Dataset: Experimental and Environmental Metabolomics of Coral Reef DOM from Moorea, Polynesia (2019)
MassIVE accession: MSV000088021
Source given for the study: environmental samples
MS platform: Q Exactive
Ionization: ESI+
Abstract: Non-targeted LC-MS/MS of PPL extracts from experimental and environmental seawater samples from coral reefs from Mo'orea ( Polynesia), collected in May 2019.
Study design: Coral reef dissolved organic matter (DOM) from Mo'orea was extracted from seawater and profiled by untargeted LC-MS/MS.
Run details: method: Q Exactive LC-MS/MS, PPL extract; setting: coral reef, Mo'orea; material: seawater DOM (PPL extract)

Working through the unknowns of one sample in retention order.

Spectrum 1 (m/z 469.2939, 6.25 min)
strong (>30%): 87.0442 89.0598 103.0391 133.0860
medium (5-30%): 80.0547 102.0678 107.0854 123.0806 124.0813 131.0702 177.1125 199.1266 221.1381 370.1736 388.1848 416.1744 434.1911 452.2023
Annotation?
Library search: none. No confident formula. Low-mass fragments fit 133.0860 C6H13O3+, 131.0702 C6H11O3+, 103.0391 C4H7O3+, 89.0598 C4H9O2+, 87.0442 C4H7O2+.

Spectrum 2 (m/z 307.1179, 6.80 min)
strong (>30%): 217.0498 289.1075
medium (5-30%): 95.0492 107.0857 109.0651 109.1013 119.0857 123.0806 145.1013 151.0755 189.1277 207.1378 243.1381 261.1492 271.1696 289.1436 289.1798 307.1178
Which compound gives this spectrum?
Composition C16H19O6+; not identified further. This scan alone may not settle the call.

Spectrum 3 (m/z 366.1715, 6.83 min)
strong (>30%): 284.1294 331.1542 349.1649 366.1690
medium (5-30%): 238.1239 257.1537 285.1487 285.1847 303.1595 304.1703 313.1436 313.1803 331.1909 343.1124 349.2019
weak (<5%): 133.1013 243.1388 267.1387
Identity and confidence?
Ion C17H29NNaO4S+, likely [M+Na]+ of C17H29NO4S; structure open. This ion alone may not settle the call.

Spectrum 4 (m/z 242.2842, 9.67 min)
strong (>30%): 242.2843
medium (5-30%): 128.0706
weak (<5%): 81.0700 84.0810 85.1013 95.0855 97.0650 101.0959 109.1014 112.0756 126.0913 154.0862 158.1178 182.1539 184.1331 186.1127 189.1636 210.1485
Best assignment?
Composition C16H36N+; not identified further. This scan alone may not settle the call.

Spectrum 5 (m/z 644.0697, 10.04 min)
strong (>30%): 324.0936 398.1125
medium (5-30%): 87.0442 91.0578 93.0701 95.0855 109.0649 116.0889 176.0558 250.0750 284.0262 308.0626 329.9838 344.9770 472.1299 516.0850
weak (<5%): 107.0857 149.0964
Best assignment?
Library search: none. No confident formula. Low-mass fragments fit 109.0649 C7H9O+, 95.0855 C7H11+, 93.0701 C7H9+, 87.0442 C4H7O2+.

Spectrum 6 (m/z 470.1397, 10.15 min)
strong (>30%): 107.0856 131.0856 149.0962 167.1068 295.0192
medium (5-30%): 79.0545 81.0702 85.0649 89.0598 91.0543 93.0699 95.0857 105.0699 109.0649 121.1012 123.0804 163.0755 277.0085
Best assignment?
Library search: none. Tentative formulas, best first: C28H21FNO5+ (100% of fragment height). Low-mass fragments fit 167.1068 C10H15O2+, 149.0962 C10H13O+, 131.0856 C10H11+, 121.1012 C9H13+, 107.0856 C8H11+.

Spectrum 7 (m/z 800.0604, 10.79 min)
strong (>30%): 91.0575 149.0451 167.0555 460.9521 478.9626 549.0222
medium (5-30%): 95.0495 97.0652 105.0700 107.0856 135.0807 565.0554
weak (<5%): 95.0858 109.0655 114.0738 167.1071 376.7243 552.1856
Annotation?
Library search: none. No confident formula. Low-mass fragments fit 149.0451 C5H9O5+, 135.0807 C9H11O+, 107.0856 C8H11+, 97.0652 C6H9O+, 95.0495 C6H7O+.

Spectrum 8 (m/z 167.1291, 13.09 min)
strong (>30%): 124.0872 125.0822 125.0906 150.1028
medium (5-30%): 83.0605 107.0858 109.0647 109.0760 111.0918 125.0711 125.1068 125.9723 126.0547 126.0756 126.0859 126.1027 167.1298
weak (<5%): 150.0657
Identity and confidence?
Fragment formulas: 150.1028 C8H12N3+, 125.0822 C5H9N4+, 124.0872 C6H10N3+, 109.0760 C6H9N2+. Ion C8H15N4+, likely [M+H]+ of C8H14N4; structure open.
